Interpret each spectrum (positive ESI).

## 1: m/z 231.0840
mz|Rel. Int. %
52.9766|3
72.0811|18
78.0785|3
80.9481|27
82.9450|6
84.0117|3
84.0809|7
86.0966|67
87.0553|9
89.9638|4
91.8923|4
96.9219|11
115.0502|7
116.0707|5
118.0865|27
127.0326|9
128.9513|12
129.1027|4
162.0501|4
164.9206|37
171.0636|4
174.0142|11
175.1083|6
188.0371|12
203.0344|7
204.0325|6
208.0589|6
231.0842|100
Small ions: 115.0502 C4H7N2O2+, 87.0553 C3H7N2O+, 84.0809 C5H10N+, 72.0811 C4H10N+. No confident formula. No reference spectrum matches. It comes off at 0.4 min.

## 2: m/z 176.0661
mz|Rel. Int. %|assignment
60.0449|2|C2H6NO+
60.0561|17|
70.0655|26|C4H8N+
71.0495|1|
71.0689|2|
72.0811|2|C4H10N+
98.0603|1|
112.0758|1|
112.0872|2|
113.0711|5|
114.0553|1|
115.0868|2|
116.0709|18|
117.0741|1|
118.0865|1|
125.0028|1|
128.9511|1|
130.0979|6|
130.1230|2|
135.0034|1|
157.1082|1|
158.0925|5|
159.0766|7|
160.0752|1|
176.0661|100|C5H10N3O4+ precursor
Best ion formula, uncertain: C5H10N3O4+. Possibly formed in the source. It comes off at 0.4 min.

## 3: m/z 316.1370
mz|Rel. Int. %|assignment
80.9481|16|
82.9451|7|
135.0032|6|
136.0485|10|
137.0459|3|
143.0318|21|C4H8NaO4+
149.0187|8|
154.0841|7|C6H13NNaO2+
154.9694|6|
164.0294|2|
164.9208|7|
184.9801|14|
190.0979|2|
191.0408|7|
191.0772|2|
196.0949|30|C8H15NNaO3+
197.0984|2|
201.0612|8|
202.0696|6|C6H13NNaO5+
212.9728|4|
218.1152|3|
236.1258|9|C11H19NNaO3+ (CH4O4 lost)
254.1363|2|C11H21NNaO4+ (CH2O3 lost)
272.1468|3|C11H23NNaO5+ (CO2 lost)
280.1157|5|
280.9624|4|
298.1260|5|C12H21NNaO6+ (H2O lost)
316.1369|100|C12H23NNaO7+ precursor
[M+Na]+ of C12H23NO7; probably CC(C)CC(NC(C=O)C(O)C(O)C(O)CO)C(=O)O or a near isomer. Likely class: Carboxylic acids and derivatives. It comes off at 0.4 min.
Ranked candidates for C12H23NO7 [M+Na]+: CC(C)CC(NC(C=O)C(O)C(O)C(O)CO)C(=O)O (24%); CCC(C)C(NC(C=O)C(O)C(O)C(O)CO)C(=O)O (in silico) (4%); not listed (72%)

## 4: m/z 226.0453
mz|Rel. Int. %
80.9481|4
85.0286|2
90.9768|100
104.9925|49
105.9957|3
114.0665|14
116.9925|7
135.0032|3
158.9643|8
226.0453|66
Likely inorganic or metal-containing ion. It comes off at 0.4 min.

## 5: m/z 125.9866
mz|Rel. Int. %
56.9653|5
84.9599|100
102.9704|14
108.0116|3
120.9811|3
Likely calcium adduct ion: CaC3H4NO2+. It comes off at 0.4 min.

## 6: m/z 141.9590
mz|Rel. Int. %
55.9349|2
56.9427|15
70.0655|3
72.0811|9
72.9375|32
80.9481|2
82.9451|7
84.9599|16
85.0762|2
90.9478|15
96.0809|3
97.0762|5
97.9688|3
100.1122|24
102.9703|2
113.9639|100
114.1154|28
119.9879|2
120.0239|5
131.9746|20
Likely inorganic or metal-containing ion. It comes off at 0.4 min.

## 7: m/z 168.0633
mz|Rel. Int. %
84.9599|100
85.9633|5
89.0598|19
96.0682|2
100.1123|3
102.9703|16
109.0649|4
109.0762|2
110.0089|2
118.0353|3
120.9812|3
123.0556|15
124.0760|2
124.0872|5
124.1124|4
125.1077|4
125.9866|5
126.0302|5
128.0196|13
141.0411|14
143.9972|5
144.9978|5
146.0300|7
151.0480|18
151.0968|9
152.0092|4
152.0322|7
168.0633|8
The ion is C6H11NNaO3+. Another ion of the same compound would help confirm this. Some main peaks are unassigned, so the spectrum may be mixed. It comes off at 0.4 min.

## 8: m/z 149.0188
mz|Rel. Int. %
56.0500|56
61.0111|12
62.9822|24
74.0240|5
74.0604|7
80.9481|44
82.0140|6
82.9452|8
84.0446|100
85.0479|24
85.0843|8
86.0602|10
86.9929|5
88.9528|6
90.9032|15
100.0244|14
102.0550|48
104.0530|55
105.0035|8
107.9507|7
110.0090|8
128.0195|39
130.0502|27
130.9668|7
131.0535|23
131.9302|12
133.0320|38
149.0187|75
Small ions: 74.0240 C2H4NO2+. No confident formula. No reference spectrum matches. It comes off at 0.4 min.

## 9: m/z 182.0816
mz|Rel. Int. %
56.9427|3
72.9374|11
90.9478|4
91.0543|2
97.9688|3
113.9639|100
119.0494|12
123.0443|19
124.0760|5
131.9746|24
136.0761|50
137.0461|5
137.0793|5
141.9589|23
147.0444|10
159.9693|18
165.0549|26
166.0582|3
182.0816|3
The ion is C9H12NO3+. Some main peaks are unassigned, so the spectrum may be mixed. It comes off at 0.5 min.

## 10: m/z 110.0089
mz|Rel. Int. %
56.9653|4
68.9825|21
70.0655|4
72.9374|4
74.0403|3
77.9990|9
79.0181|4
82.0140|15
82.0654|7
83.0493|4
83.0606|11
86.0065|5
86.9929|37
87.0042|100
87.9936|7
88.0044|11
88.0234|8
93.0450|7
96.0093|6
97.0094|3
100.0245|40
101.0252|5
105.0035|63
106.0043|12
Likely magnesium adduct ion: MgC3H4NO2+. It comes off at 0.5 min.

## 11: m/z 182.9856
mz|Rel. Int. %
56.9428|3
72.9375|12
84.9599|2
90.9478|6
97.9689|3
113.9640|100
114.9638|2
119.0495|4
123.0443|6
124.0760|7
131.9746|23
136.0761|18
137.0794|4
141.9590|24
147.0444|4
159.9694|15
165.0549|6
Likely iron adduct ion: FeC5H7N2O2+. It comes off at 0.5 min.

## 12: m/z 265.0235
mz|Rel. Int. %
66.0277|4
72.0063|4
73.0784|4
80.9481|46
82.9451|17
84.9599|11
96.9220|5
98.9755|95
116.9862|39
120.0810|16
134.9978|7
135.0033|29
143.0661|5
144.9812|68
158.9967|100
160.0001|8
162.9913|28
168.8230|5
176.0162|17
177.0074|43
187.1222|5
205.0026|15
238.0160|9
Likely calcium adduct ion: CaC7H13O8+. This scan alone may not settle the call. It comes off at 0.5 min.

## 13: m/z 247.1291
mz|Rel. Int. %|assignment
55.0548|6|C4H7+
57.0508|4|
72.0811|100|C4H10N+
73.0845|5|
80.9481|36|
84.0445|47|C4H6NO+
84.9601|5|
90.9768|5|
91.8909|8|
118.0865|92|C5H12NO2+
120.9615|5|
124.0875|7|
128.1187|6|
129.0035|13|
130.0503|23|C5H8NO3+
135.0033|8|C2H3N2O5+
143.0191|8|
147.0142|11|
152.1189|7|
156.1021|5|C8H14NO2+ (C2H5NO3 lost)
181.0978|5|C9H13N2O2+ (CH6O3 lost)
184.0974|34|C9H14NO3+ (CH5NO2 lost)
189.0249|19|
191.0406|10|
193.9069|6|
224.9277|8|
230.1023|20|C10H16NO5+ (NH3 lost)
247.1288|25|C10H19N2O5+ precursor
[M+H]+ of C10H18N2O5; best candidate, uncertain: gamma-glutamylvaline, CC(C)C(NC(=O)CCC(N)C(=O)O)C(=O)O. Likely class: Carboxylic acids and derivatives. It comes off at 0.5 min.
Ranked candidates for C10H18N2O5 [M+H]+: gamma-glutamylvaline, CC(C)C(NC(=O)CCC(N)C(=O)O)C(=O)O (67%); 2-amino-5-[[(1S)-1-carboxybutyl]amino]-5-oxopentanoic acid, CCCC(NC(=O)CCC(N)C(=O)O)C(=O)O (4%); not listed (29%)

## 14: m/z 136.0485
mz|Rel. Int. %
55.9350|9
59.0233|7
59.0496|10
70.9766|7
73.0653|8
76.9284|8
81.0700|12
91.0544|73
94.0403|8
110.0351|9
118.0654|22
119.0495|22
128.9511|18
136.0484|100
Best ion formula, uncertain: C4H7N3NaO+. Another ion of the same compound would help confirm this. It comes off at 0.5 min.

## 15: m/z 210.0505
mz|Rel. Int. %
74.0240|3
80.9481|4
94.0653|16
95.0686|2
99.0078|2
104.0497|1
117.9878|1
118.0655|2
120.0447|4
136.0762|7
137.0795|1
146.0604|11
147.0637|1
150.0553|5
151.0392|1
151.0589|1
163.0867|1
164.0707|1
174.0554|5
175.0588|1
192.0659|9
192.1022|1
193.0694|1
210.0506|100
Small ions: 99.0078 C4H3O3+, 74.0240 C2H4NO2+. No confident formula. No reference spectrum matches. It comes off at 0.5 min.

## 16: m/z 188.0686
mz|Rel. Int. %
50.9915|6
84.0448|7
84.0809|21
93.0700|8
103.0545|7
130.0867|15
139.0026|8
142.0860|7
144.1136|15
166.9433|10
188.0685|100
Best ion formula, uncertain: C9H11NNaO2+. Another ion of the same compound would help confirm this. It comes off at 0.5 min.

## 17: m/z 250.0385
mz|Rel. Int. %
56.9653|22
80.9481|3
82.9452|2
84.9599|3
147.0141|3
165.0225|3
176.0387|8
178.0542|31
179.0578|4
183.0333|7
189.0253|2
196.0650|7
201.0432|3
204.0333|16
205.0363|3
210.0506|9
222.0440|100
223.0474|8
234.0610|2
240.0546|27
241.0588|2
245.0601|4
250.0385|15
Likely calcium adduct ion: CaC10H12NO4+. It comes off at 0.5 min.

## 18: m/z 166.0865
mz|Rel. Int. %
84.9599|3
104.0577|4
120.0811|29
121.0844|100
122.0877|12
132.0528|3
The ion is C9H12NO2+. Some main peaks are unassigned, so the spectrum may be mixed. It comes off at 0.5 min.

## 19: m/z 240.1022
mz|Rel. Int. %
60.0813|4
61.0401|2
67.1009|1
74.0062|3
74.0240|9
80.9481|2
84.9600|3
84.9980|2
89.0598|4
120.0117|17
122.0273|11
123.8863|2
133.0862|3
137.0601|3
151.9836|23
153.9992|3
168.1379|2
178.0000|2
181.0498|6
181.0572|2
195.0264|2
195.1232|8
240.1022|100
Small ions: 133.0862 C6H13O3+, 89.0598 C4H9O2+, 74.0240 C2H4NO2+, 60.0813 C3H10N+. Often a marker: 89.0598 (polyethylene glycol unit); isomers are possible. No confident formula. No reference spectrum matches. It comes off at 0.5 min.

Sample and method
Source: Homo sapiens
Instrument: Q Exactive
Material: serum
Project: U19 T1000 Serum Untargeted Metabolomics
